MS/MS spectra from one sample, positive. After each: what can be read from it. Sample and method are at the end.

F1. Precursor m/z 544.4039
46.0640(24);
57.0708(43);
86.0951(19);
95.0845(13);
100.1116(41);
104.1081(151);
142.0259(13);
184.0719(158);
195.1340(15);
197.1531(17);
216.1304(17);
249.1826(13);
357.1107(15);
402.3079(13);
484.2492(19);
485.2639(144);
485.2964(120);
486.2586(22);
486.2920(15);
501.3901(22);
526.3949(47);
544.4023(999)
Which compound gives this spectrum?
By mass alone: 100.1116 C6H14N+.

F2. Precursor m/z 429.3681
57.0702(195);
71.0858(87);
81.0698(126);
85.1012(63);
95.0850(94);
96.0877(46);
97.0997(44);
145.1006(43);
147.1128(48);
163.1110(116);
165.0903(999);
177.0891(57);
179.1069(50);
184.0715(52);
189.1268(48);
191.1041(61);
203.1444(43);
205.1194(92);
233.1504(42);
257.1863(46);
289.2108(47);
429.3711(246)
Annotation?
By mass alone: 95.0850 C7H11+, 85.1012 C6H13+, 81.0698 C6H9+, 71.0858 C5H11+, 57.0702 C4H9+.

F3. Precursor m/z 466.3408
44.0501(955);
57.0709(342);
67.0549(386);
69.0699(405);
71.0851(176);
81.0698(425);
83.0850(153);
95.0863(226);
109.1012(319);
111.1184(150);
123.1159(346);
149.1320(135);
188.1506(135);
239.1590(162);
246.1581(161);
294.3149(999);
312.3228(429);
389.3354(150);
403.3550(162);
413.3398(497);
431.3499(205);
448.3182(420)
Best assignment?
By mass alone: 149.1320 C11H17+, 109.1012 C8H13+, 83.0850 C6H11+, 81.0698 C6H9+, 71.0851 C5H11+, 69.0699 C5H9+.

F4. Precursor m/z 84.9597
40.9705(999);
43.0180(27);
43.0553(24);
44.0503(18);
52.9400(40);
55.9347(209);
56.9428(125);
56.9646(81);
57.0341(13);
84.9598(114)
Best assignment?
Reads as inorganic or metal-containing ion. (p = 0.80).

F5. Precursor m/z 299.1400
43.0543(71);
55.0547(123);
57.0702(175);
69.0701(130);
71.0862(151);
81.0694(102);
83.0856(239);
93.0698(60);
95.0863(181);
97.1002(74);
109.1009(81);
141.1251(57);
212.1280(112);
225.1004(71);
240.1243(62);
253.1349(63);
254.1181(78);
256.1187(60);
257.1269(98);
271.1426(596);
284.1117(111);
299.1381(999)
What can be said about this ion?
Mass differences fit CH3NO to 254.1181, CH2O2 to 253.1349. By mass alone: 109.1009 C8H13+, 93.0698 C7H9+, 83.0856 C6H11+, 81.0694 C6H9+, 69.0701 C5H9+, 57.0702 C4H9+, 43.0543 C3H7+.

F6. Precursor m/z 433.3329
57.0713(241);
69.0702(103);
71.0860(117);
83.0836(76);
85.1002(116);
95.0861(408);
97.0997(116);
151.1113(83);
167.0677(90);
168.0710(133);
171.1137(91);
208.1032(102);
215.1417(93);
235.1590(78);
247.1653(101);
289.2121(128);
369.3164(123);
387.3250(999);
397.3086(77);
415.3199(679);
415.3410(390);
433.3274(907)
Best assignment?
Mass differences fit CH2O2 + H2O to 369.3164. By mass alone: 151.1113 C10H15O+, 69.0702 C5H9+.

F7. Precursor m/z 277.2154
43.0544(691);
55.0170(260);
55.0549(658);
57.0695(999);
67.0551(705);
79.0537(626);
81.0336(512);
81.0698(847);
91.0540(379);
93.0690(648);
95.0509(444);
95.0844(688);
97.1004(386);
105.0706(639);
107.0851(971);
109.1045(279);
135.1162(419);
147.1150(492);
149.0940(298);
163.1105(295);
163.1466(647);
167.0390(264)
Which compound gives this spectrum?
By mass alone: 135.1162 C10H15+, 107.0851 C8H11+, 91.0540 C7H7+, 81.0698 C6H9+, 81.0336 C5H5O+, 79.0537 C6H7+, 57.0695 C4H9+, 43.0544 C3H7+. Formula candidates: C18H29O2+ 0.24.

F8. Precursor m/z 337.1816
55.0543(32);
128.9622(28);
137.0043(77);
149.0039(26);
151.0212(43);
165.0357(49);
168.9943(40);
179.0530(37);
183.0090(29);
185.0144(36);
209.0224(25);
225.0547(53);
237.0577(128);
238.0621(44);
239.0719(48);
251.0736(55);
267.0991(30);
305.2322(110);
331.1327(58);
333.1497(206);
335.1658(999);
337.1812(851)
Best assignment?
Reads as iron adduct ion (FeC18H33O2+). (p = 0.80).

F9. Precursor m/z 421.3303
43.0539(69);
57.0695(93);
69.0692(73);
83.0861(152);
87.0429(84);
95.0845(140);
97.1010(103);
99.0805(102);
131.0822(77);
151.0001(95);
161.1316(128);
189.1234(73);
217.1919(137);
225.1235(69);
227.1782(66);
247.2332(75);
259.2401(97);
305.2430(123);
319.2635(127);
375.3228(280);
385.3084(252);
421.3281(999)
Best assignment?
Mass differences fit 2 H2O to 385.3084. By mass alone: 99.0805 C6H11O+, 97.1010 C7H13+, 57.0695 C4H9+, 43.0539 C3H7+.

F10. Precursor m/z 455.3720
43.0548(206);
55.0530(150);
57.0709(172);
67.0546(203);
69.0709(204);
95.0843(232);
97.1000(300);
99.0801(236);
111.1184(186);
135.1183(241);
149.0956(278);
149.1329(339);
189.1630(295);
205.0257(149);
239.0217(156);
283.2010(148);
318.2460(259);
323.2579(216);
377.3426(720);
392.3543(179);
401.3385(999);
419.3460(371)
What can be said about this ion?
By mass alone: 149.0956 C10H13O+, 99.0801 C6H11O+, 67.0546 C5H7+.

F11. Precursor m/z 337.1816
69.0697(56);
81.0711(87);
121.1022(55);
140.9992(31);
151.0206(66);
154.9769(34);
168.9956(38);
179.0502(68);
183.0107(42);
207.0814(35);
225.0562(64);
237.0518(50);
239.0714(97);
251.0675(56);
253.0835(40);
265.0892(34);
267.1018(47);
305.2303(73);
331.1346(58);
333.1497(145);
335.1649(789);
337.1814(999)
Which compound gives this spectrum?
Reads as iron adduct ion (FeC18H33O2+). (p = 0.80).

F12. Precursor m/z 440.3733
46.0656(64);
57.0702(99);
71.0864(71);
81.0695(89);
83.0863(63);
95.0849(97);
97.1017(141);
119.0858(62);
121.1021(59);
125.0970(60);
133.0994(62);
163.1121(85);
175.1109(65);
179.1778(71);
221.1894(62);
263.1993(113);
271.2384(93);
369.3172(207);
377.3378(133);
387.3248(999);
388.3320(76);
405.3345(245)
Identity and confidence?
C26H50NO4+; most likely C26H46O4 as [M+NH4]+. No structure assigned. (p = 0.77).
Candidates for C26H46O4 [M+NH4]+, with the chance of each: CCC1C(O)C2C3CCC(C(C)CCCO)C3(C)CC(O)C2C2(C)CCC(O)CC12, p=0.19; other, p=0.81
Peaks: 57.0702: C4H9+; 81.0695: C6H9+; 83.0863: C6H11+; 95.0849: C7H11+; 97.1017: C7H13+; 119.0858: C9H11+; 163.1121: C11H15O+; 175.1109: C12H15O+; 221.1894: C15H25O+; 387.3248: C26H43O2+ (loss of 2 H2O + NH3)

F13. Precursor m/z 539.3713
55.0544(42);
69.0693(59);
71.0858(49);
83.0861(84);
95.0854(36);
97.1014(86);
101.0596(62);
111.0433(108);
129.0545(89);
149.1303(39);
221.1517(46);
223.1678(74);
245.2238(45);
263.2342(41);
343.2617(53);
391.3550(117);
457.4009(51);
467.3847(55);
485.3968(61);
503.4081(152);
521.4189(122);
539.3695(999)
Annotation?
By mass alone: 129.0545 C6H9O3+, 101.0596 C5H9O2+, 97.1014 C7H13+, 95.0854 C7H11+, 71.0858 C5H11+, 69.0693 C5H9+, 55.0544 C4H7+.

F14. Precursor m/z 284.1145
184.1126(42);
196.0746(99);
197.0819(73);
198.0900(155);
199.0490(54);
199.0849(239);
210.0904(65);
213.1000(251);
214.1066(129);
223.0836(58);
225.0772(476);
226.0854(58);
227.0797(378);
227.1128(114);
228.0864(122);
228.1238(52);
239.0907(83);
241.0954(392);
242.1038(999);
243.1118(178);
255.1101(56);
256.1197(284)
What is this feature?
Mass differences fit CO to 256.1197, C2H2O to 242.1038.

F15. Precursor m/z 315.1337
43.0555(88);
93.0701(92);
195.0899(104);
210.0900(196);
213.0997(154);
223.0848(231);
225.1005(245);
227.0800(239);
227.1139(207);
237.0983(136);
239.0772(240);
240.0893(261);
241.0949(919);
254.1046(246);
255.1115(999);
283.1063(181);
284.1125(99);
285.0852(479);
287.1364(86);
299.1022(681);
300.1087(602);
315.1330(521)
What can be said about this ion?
C17H19N2O4+; most likely C17H18N2O4 as [M+H]+. No structure assigned.

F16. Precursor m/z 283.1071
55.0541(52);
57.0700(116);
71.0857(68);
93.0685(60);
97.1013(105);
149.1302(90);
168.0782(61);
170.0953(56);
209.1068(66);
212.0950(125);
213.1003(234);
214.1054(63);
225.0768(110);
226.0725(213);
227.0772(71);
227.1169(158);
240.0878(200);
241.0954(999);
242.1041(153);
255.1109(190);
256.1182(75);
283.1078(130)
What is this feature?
Mass differences fit CO to 255.1109, C2H2O to 241.0954. By mass alone: 97.1013 C7H13+, 71.0857 C5H11+, 57.0700 C4H9+, 55.0541 C4H7+.

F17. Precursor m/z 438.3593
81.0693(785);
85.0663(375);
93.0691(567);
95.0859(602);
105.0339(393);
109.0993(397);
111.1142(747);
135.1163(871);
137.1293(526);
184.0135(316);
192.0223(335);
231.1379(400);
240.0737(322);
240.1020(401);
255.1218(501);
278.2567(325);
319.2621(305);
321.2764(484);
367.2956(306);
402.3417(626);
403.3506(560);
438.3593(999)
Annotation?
By mass alone: 135.1163 C10H15+, 95.0859 C7H11+, 81.0693 C6H9+.

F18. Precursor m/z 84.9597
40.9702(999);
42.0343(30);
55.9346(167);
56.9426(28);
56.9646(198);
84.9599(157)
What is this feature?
Reads as inorganic or metal-containing ion. (p = 0.80).

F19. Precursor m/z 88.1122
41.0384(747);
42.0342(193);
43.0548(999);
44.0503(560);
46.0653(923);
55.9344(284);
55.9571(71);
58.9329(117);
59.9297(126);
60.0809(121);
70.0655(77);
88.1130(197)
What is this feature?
C5H14N+; most likely C5H13N as [M+H]+. No structure assigned. Likely class: Organonitrogen compounds. (p = 0.88).
Candidates for C5H13N [M+H]+, with the chance of each: N-ethylpropan-1-amine, CCCNCC, p=0.16; N,N-dimethylpropan-1-amine, CCCN(C)C, p=0.08; N-ethylpropan-2-amine, CCNC(C)C, p=0.04; methanidyl-methyl-propan-2-ylazanium, [CH2-][NH+](C)C(C)C, p=0.03; other, p=0.69
Peaks: 41.0384: C3H5+ (loss of C2H9N); 43.0548: C3H7+ (loss of C2H7N); 44.0503: C2H6N+ (loss of C3H8); 46.0653: C2H8N+ (loss of C3H6); 60.0809: C3H10N+ (loss of C2H4); 88.1130: C5H14N+ precursor

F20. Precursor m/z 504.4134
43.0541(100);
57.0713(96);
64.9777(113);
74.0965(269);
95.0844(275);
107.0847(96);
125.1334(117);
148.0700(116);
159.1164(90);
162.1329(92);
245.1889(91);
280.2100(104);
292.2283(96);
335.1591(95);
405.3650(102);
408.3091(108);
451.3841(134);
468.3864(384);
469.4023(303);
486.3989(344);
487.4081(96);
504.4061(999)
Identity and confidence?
By mass alone: 159.1164 C12H15+, 74.0965 C4H12N+, 43.0541 C3H7+.

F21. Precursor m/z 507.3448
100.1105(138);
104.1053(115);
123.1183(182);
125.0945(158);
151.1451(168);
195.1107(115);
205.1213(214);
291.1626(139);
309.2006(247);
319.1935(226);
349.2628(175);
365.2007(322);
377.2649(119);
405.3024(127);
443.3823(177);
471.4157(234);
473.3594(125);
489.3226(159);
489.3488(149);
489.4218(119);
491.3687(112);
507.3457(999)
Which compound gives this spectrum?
No annotation.

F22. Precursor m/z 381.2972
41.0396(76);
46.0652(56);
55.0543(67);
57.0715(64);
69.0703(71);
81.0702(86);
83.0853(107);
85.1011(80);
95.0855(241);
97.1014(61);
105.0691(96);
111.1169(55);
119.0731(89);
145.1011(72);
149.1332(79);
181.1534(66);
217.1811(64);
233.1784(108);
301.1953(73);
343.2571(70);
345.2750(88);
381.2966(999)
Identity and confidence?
Mass differences fit 2 H2O to 345.2750. By mass alone: 145.1011 C11H13+, 111.1169 C8H15+, 97.1014 C7H13+, 95.0855 C7H11+, 85.1011 C6H13+, 83.0853 C6H11+, 81.0702 C6H9+, 69.0703 C5H9+, 55.0543 C4H7+, 46.0652 C2H8N+.

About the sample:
Species: Homo sapiens
MS platform: 6545 Q-TOF LC/MS
Data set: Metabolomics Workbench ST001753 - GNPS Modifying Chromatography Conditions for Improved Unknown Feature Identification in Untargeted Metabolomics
Tags: GNPS
